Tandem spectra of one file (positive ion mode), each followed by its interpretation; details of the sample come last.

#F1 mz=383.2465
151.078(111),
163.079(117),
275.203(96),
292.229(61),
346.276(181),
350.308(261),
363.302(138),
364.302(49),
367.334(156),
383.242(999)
Formula: undetermined. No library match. Retention time: 329 s.

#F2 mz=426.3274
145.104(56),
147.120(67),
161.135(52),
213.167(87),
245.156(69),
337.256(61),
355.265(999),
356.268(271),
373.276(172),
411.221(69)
[M+NH4]+ of C24H40O5; a weak lead is cholic acid, CC(CCC(=O)O)C1CCC2C3C(O)CC4CC(O)CCC4(C)C3CC(O)C12C or something close to it. This scan alone may not settle the call. Retention time: 328 s.
Candidates for C24H40O5 [M+NH4]+, with the chance of each: cholic acid, CC(CCC(=O)O)C1CCC2C3C(O)CC4CC(O)CCC4(C)C3CC(O)C12C: 0.08; 1,3,12-Trihydroxycholan-24-oic acid, CC(CCC(=O)O)C1CCC2C3CCC4CC(O)CC(O)C4(C)C3CC(O)C12C: 0.04; CC(CCC(=O)O)C1CC(O)C2C3CCC4CC(O)CCC4(C)C3C(O)CC12C: 0.03; other: 0.85
Annotated peaks: 337.256 C24H33O+; 355.265 C24H35O2+; 373.276 C24H37O3+

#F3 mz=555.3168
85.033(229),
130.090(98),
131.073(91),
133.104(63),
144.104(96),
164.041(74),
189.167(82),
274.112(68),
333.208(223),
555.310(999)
Formula: undetermined. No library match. Retention time: 330 s.

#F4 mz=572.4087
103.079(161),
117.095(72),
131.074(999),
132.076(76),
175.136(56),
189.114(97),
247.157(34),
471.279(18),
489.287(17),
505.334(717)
Tentative composition C27H58NO11+. This scan alone may not settle the call. Retention time: 333 s.
Annotated peaks: 189.114 C9H17O4+

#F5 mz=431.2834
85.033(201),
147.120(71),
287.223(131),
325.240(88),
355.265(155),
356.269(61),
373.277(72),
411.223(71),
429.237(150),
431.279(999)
Tentative composition C24H40NaO5+. This scan alone may not settle the call. Retention time: 326 s.

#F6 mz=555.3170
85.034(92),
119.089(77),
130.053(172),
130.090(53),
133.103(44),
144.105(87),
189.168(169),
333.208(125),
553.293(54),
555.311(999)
Formula: undetermined. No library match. Retention time: 321 s.

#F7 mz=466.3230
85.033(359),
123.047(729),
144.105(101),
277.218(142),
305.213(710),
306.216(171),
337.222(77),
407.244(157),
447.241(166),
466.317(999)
Ion formula C26H44NO6+; adduct and structure open. Retention time: 319 s.

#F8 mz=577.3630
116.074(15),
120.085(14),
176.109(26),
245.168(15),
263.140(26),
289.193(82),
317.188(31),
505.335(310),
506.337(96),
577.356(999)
C27H54NaO11+; most likely C27H54O11 as [M+Na]+. No structure assigned. This ion alone may not settle the call. Retention time: 331 s.
Annotated peaks: 505.335 C24H50NaO9+; 577.356 C27H54NaO11+ precursor

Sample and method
Species: Mus musculus
MS platform: impact
Sample metadata: health: healthy; latitude and longitude as deposited: 32.84 N, 117.26 W; infection phase: post; extract: 50% methanol; material: feces; method: LC-MS C18 positive ESI, maXis Impact; treatment: uninfected control; time: day 10 post-infection
Keywords: Chagas, fecal, Trypanosoma cruzi
